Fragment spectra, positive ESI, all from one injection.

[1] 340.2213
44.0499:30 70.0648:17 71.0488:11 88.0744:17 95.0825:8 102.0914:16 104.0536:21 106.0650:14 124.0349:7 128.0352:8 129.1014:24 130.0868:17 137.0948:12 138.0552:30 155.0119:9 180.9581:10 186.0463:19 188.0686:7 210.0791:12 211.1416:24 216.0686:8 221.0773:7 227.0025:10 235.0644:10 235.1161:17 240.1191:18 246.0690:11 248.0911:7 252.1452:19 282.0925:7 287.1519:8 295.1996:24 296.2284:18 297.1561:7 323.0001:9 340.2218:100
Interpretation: Mass differences fit CH3NO to 295.1996. Small ions: 138.0552 C7H8NO2+, 106.0650 C7H8N+, 102.0914 C5H12NO+, 71.0488 C4H7O+, 70.0648 C4H8N+, 44.0499 C2H6N+.

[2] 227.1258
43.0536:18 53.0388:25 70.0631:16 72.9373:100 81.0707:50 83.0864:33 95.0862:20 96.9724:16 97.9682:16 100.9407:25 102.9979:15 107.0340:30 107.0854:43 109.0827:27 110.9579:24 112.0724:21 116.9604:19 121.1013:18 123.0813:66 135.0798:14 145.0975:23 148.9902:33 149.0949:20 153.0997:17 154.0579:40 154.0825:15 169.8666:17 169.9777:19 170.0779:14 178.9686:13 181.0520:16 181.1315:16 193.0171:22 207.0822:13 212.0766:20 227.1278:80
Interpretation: Small ions: 135.0798 C9H11O+, 107.0854 C8H11+, 107.0340 C3H7O4+.

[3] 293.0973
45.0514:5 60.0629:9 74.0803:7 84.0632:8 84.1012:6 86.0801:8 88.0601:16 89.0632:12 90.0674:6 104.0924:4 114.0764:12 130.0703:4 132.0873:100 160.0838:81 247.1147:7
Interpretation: Tentative composition C10H17N2O8+. A better scan would help confirm this.

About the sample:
Organism or sample type: Homo sapiens
Acquired on: 6545 Q-TOF LC/MS
Project: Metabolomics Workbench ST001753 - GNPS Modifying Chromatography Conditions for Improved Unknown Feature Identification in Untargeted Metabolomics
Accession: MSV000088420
